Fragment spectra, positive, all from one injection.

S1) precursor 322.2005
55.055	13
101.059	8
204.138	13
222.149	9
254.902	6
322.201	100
Likely formula C18H27NO4 ([M+H]+, ion C18H28NO4+). (p = 0.85). Observed at 2.8 min.
Peak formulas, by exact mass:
  55.055 C4H7+
  101.059 C5H9O2+
  204.138 C13H18NO+ loss of C5H10O3
  222.149 C13H20NO2+ loss of C5H8O2
  322.201 C18H28NO4+ (precursor)

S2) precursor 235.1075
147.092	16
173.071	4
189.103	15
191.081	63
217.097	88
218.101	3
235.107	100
[M+H]+ of C12H14N2O3; best candidate, uncertain: 4-(2-hydroxyethyl)-6,7-dimethyl-1H-quinoxaline-2,3-dione, Cc1cc2[nH]c(=O)c(=O)n(CCO)c2cc1C. (p = 0.56). Observed at 2.9 min.
Peak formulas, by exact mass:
  147.092 C9H11N2+ loss of C3H4O3
  173.071 C10H9N2O+ loss of C2H6O2
  189.103 C11H13N2O+ loss of CH2O2
  191.081 C10H11N2O2+ loss of C2H4O
  217.097 C12H13N2O2+ loss of H2O
  235.107 C12H15N2O3+ (precursor)
Ranked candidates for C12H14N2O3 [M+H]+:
  4-(2-hydroxyethyl)-6,7-dimethyl-1H-quinoxaline-2,3-dione, Cc1cc2[nH]c(=O)c(=O)n(CCO)c2cc1C 0.56
  not listed 0.44

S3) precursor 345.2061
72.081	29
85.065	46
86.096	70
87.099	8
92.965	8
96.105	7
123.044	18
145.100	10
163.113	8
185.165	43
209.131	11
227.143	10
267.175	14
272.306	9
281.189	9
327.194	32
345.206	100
Mass differences fit CH2O2 + H2O to 281.189. Low-mass fragments fit 123.044 C7H7O2+, 86.096 C5H12N+, 85.065 C5H9O+, 72.081 C4H10N+. No confident formula. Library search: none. Observed at 2.9 min.

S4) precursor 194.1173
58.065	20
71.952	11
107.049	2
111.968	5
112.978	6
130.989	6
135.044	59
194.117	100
Likely formula C11H16NO2 ([M]+, ion C11H16NO2+). (p = 0.81). Observed at 2.9 min.
Peak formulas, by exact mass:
  58.065 C3H8N+ loss of C8H8O2
  135.044 C8H7O2+ loss of C3H9N
  194.117 C11H16NO2+ (precursor)
Ranked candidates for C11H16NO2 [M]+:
  (4-carboxyphenyl)methyl-trimethylazanium, C[N+](C)(C)Cc1ccc(C(=O)O)cc1 0.48
  (3-carboxyphenyl)methyl-trimethylazanium, C[N+](C)(C)Cc1cccc(C(=O)O)c1 0.03
  not listed 0.49

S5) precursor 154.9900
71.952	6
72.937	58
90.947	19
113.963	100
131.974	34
Reads as inorganic or metal-containing ion. (p = 0.80). Observed at 2.9 min.

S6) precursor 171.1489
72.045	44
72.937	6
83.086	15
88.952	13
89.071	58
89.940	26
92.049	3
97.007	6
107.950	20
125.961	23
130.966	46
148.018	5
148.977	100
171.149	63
Best ion formula, uncertain: C9H19N2O+. Some main peaks are unassigned, so the spectrum may be mixed. Observed at 3.0 min.

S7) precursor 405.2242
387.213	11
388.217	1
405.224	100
Likely formula C21H34O6 ([M+Na]+, ion C21H34NaO6+). (p = 0.98). Observed at 3.0 min.
Peak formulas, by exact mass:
  387.213 C21H32NaO5+ loss of H2O
  405.224 C21H34NaO6+ (precursor)
Ranked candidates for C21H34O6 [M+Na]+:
  Sarcostin, CC(O)C1(O)CCC2(O)C3(O)CC=C4CC(O)CCC4(C)C3CC(O)C12C 0.16
  CC(O)C1(O)CCC2(O)C3CC=C4CC(O)CCC4(C)C3C(O)C2(O)C1C 0.03
  not listed 0.81

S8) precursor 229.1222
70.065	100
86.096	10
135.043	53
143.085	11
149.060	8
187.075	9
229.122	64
Low-mass fragments fit 143.085 C11H11+, 86.096 C5H12N+, 70.065 C4H8N+. No confident formula. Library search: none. Observed at 3.0 min.

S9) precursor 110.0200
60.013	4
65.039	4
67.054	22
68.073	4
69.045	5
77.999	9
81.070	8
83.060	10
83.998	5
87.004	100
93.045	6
Likely magnesium adduct ion: MgC2H4N3O+. A better scan would help confirm this. (p = 0.90). Observed at 3.0 min.

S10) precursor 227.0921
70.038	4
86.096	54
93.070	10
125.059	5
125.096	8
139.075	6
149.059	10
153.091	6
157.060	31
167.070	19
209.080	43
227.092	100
Mass differences fit C2H2O3 to 153.091. Low-mass fragments fit 153.091 C9H13O2+, 125.096 C8H13O+, 125.059 C7H9O2+, 93.070 C7H9+. No confident formula. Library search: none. Observed at 3.0 min.

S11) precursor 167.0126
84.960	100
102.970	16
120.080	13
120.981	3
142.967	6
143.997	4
Likely calcium adduct ion: CaC5H7N2O2+. (p = 0.86). Observed at 3.1 min.

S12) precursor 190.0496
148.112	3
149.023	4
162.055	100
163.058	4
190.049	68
Likely formula C10H7NO3 ([M+H]+, ion C10H8NO3+). (p = 0.88). Observed at 3.1 min.
Peak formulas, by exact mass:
  162.055 C9H8NO2+ loss of CO
  190.049 C10H8NO3+ (precursor)
Ranked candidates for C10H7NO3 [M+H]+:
  Kynurenic acid, O=C(O)c1cc(=O)c2ccccc2[nH]1 0.35
  not listed 0.65

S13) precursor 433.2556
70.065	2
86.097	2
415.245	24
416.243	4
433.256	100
[M+Na]+ of C23H38O6; best candidate, uncertain: ornoprostil, CCCCC(C)CC(O)C=CC1C(O)CC(=O)C1CC(=O)CCCCC(=O)OC. (p = 0.54). Observed at 3.1 min.
Peak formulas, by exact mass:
  415.245 C23H36NaO5+ loss of H2O
  433.256 C23H38NaO6+ (precursor)
Ranked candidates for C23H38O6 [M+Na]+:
  ornoprostil, CCCCC(C)CC(O)C=CC1C(O)CC(=O)C1CC(=O)CCCCC(=O)OC 0.54
  not listed 0.46

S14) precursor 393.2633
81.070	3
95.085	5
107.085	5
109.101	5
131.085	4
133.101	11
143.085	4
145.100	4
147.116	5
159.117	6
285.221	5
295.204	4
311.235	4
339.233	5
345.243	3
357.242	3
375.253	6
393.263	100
Best ion formula, uncertain: C23H37O5+. (p = 0.89). Observed at 3.1 min.
Peak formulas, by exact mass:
  81.070 C6H9+
  95.085 C7H11+
  107.085 C8H11+
  109.101 C8H13+
  131.085 C10H11+
  133.101 C10H13+
  143.085 C11H11+
  145.100 C11H13+
  147.116 C11H15+
  159.117 C12H15+
  285.221 C20H29O+ loss of C3H8O4
  295.204 C21H27O+ loss of C2H10O4
  311.235 C22H31O+ loss of CH6O4
  345.243 C22H33O3+ loss of CH4O2
  357.242 C23H33O3+ loss of 2 H2O
  375.253 C23H35O4+ loss of H2O
  393.263 C23H37O5+ (precursor)
Ranked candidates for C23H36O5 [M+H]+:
  CC1=C2C(O)C(=O)C3(C)C(C)CC4OCC4(C)C3C(C)C(O)(CC1O)C2(C)C 0.14
  CC1=C2C(O)C(=O)C3(C)C(O)CC4OCC4(C)C3C(C)C(O)(CC1C)C2(C)C 0.12
  CC1=C2C(C)C(=O)C3(C)C(C)CC4OCC4(O)C3C(O)C(O)(CC1C)C2(C)C 0.07
  CC1=C2C(C)C(=O)C3(C)C(O)CC4OCC4(C)C3C(C)C(O)(CC1O)C2(C)C 0.06
  CC1=C2C(O)C(=O)C3(C)C(C)CC4OCC4(O)C3C(C)C(O)(CC1C)C2(C)C 0.06
  not listed 0.55

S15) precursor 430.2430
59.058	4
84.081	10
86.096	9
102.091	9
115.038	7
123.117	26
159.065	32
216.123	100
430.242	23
[M+H]+ of C21H35NO8, probably COC(=O)CCC(=O)OCCN1C(C)(C)CC(OC(=O)CCC(=O)OC)CC1(C)C. Class: Carboxylic acids and derivatives. (p = 0.76). Observed at 3.1 min.
Peak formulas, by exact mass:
  84.081 C5H10N+ tetrahydropyridinium (piperidine type)
  86.096 C5H12N+
  102.091 C5H12NO+
  115.038 C5H7O3+ from *C(=O)CCC(=O)OC
  123.117 C9H15+
  159.065 C7H11O4+ from *CCOC(=O)CCC(=O)OC
  216.123 C10H18NO4+
  430.242 C21H36NO8+ (precursor)
Ranked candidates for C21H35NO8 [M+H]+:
  COC(=O)CCC(=O)OCCN1C(C)(C)CC(OC(=O)CCC(=O)OC)CC1(C)C 0.76
  not listed 0.24

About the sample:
Organism: Rattus norvegicus
Acquired on: Q Exactive
Method: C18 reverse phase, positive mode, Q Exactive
Extract: 50% MeOH
Material: cecum
Setting: site MI
Title: CMI - SEED - Cecum Metabolomics
Keywords: rat, cecum, SEED, CMI
MassIVE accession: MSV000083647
